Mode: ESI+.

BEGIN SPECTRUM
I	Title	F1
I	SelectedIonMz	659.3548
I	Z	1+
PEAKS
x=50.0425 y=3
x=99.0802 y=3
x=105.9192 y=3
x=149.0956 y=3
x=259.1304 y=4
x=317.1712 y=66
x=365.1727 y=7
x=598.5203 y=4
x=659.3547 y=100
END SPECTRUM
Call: Ion formula probably C38H52NaO8+. Retention 3.6 min.
Peak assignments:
99.0802 = C6H11O+
149.0956 = C10H13O+
259.1304 = C14H20NaO3+
317.1712 = C17H26NaO4+
365.1727 = C21H26NaO4+
659.3547 = C38H52NaO8+ (precursor)

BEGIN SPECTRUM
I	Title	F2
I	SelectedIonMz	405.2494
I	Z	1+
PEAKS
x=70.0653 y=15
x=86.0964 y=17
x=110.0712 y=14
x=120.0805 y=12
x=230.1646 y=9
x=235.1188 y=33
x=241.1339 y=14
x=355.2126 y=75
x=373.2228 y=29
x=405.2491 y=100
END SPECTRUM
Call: Neutral losses: CH4O to 373.2228. Fragments with one fitting formula: 120.0805 C8H10N+, 110.0712 C5H8N3+, 86.0964 C5H12N+, 70.0653 C4H8N+. Possible markers: 120.0805 (phenylalanine immonium), 110.0712 (histidine immonium), 86.0964 (leucine or isoleucine immonium). Tentative formulas, best first: C21H33N4O4+, score 0.26. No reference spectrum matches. Retention 2.1 min.

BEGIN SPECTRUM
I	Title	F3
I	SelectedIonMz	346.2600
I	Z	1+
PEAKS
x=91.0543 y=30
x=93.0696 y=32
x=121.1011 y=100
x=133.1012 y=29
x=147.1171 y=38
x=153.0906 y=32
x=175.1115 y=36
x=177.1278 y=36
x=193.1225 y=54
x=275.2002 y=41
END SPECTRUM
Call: C18H36NO5+; most likely C18H32O5 as [M+NH4]+. No structure assigned. Retention 3.0 min.
Peak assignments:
91.0543 = C7H7+
93.0696 = C7H9+
121.1011 = C9H13+
133.1012 = C10H13+
147.1171 = C11H15+
153.0906 = C9H13O2+
175.1115 = C12H15O+
177.1278 = C12H17O+
275.2002 = C18H27O2+

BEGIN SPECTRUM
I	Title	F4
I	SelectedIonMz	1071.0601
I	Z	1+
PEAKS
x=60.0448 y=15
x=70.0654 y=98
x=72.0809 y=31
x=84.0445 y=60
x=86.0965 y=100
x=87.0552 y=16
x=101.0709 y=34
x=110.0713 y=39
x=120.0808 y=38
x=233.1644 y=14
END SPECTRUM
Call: Fragments with one fitting formula: 120.0808 C8H10N+, 110.0713 C5H8N3+, 101.0709 C4H9N2O+, 87.0552 C3H7N2O+, 86.0965 C5H12N+, 84.0445 C4H6NO+, 72.0809 C4H10N+, 70.0654 C4H8N+, 60.0448 C2H6NO+. Possible markers: 120.0808 (phenylalanine immonium), 110.0713 (histidine immonium), 86.0965 (leucine or isoleucine immonium). No confident formula. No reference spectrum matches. Retention 3.2 min.

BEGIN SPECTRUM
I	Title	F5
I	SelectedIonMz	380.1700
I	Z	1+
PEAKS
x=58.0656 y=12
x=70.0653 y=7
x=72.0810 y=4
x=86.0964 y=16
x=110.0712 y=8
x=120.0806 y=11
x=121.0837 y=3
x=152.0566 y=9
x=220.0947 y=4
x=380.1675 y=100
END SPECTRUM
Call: Fragments with one fitting formula: 120.0806 C8H10N+, 110.0712 C5H8N3+, 86.0964 C5H12N+, 72.0810 C4H10N+, 70.0653 C4H8N+, 58.0656 C3H8N+. Possible markers: 120.0806 (phenylalanine immonium), 110.0712 (histidine immonium), 86.0964 (leucine or isoleucine immonium). No confident formula. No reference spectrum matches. Retention 2.0 min.

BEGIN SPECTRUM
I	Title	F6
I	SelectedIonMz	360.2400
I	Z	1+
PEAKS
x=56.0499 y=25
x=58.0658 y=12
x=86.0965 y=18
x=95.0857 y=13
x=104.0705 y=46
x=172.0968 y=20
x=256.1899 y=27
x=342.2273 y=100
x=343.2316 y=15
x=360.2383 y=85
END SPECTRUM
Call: Fragments with one fitting formula: 172.0968 C8H14NO3+, 104.0705 C4H10NO2+, 95.0857 C7H11+, 86.0965 C5H12N+, 58.0658 C3H8N+, 56.0499 C3H6N+. Possible markers: 86.0965 (leucine or isoleucine immonium). No confident formula. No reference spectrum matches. Retention 2.6 min.

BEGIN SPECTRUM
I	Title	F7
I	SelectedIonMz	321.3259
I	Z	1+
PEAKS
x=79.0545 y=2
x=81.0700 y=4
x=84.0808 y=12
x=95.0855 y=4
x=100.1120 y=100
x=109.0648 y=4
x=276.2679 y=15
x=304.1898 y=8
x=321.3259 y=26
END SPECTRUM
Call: C21H41N2+; most likely C21H40N2 as [M+H]+. No structure assigned. Retention 2.6 min.
Peak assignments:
81.0700 = C6H9+
84.0808 = C5H10N+
95.0855 = C7H11+
100.1120 = C6H14N+
276.2679 = C19H34N+
321.3259 = C21H41N2+ (precursor)

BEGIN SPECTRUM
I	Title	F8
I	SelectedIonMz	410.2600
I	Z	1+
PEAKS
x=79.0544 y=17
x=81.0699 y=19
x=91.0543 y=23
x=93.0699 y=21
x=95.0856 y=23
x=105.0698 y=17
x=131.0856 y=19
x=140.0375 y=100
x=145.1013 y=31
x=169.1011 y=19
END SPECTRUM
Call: Tentative formulas, best first: C25H33FN3O+, score 0.56. The first would be C25H32FN3O as [M+H]+. If C25H33FN3O+: fragments: 169.1011 C13H13+, 131.0856 C10H11+, 105.0698 C8H9+, 95.0856 C7H11+, 93.0699 C7H9+, 91.0543 C7H7+, 81.0699 C6H9+. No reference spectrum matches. Retention 3.7 min.

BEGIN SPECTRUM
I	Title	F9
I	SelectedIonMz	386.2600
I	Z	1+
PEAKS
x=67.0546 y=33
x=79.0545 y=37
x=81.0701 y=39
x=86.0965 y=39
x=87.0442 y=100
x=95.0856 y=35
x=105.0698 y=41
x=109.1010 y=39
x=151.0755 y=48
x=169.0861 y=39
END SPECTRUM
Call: Fragments with one fitting formula: 109.1010 C8H13+, 105.0698 C8H9+, 95.0856 C7H11+, 87.0442 C4H7O2+, 86.0965 C5H12N+, 81.0701 C6H9+, 79.0545 C6H7+, 67.0546 C5H7+. Possible markers: 86.0965 (leucine or isoleucine immonium). No confident formula. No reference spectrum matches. Retention 2.9 min.

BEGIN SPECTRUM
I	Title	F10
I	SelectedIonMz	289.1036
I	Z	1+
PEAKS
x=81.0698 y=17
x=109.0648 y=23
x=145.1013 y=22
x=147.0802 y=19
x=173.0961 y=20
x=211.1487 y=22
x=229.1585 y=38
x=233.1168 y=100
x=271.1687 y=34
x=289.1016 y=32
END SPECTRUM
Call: C14H18NaO5+; most likely C14H18O5 as [M+Na]+. No structure assigned. Retention 2.6 min.
Peak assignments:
81.0698 = C6H9+
109.0648 = C7H9O+
145.1013 = C11H13+
147.0802 = C10H11O+
173.0961 = C12H13O+
289.1016 = C14H18NaO5+ (precursor)

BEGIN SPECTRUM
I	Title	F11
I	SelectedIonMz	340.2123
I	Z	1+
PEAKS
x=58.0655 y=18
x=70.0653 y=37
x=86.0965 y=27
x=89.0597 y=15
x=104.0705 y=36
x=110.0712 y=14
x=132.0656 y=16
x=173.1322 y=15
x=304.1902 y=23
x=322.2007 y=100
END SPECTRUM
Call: Tentative formulas, best first: C18H30NO5+, score 0.82. If C18H30NO5+: main product ions: 322.2007 C18H28NO4+, 304.1902 C18H26NO3+, 173.1322 C13H17+, 132.0656 C5H10NO3+, 104.0705 C4H10NO2+, 86.0965 C5H12N+, 70.0653 C4H8N+, 58.0655 C3H8N+. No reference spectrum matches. Retention 1.9 min.

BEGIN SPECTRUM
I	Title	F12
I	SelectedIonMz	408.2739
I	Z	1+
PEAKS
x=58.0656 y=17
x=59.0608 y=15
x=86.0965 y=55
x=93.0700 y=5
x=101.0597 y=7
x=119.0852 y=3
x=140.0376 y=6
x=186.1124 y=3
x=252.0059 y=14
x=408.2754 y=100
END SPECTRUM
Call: Ion formula probably C23H38NO5+. This scan alone may not settle the call. Retention 2.9 min.
Peak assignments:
58.0656 = C3H8N+
86.0965 = C5H12N+
93.0700 = C7H9+
101.0597 = C5H9O2+
119.0852 = C9H11+
186.1124 = C9H16NO3+
408.2754 = C23H38NO5+ (precursor)

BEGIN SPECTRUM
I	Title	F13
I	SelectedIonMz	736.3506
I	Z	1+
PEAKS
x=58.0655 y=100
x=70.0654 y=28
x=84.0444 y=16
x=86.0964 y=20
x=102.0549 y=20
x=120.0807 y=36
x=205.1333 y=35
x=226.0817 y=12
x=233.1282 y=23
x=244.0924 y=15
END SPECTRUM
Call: Fragments with one fitting formula: 120.0807 C8H10N+, 102.0549 C4H8NO2+, 86.0964 C5H12N+, 84.0444 C4H6NO+, 70.0654 C4H8N+, 58.0655 C3H8N+. Possible markers: 120.0807 (phenylalanine immonium), 86.0964 (leucine or isoleucine immonium), 84.0444 (glutamate or glutamine fragment). No confident formula. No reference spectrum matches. Retention 2.1 min.

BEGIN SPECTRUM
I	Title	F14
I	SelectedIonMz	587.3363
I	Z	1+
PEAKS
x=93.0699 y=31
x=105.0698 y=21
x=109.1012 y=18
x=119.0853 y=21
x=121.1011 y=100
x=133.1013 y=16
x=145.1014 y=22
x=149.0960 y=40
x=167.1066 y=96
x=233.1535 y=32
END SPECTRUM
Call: Tentative formulas, best first: C37H47O6+, score 0.59; C25H51N2O13+, score 0.28. The first would be C37H46O6 as [M+H]+. If C37H47O6+: peaks explained: 233.1535 C15H21O2+, 167.1066 C10H15O2+, 149.0960 C10H13O+, 145.1014 C11H13+, 133.1013 C10H13+, 121.1011 C9H13+, 119.0853 C9H11+, 109.1012 C8H13+, 105.0698 C8H9+, 93.0699 C7H9+. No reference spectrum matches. Retention 3.6 min.

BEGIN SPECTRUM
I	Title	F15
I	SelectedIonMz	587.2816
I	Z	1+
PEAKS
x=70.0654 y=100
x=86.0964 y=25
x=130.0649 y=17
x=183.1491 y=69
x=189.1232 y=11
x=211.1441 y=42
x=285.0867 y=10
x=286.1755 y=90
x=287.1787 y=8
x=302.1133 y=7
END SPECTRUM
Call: Fragments with one fitting formula: 130.0649 C9H8N+, 86.0964 C5H12N+, 70.0654 C4H8N+. Possible markers: 130.0649 (indole methylene), 86.0964 (leucine or isoleucine immonium), 70.0654 (proline immonium). No confident formula. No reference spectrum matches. Retention 2.2 min.

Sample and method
Source given for the study: environmental samples
Instrument: Q Exactive
Study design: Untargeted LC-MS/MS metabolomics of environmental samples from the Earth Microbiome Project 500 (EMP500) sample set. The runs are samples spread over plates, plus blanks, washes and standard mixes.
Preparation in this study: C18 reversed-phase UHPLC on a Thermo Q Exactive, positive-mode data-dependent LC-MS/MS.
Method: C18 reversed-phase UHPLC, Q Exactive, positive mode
Project: EMP 500 Metabolomics
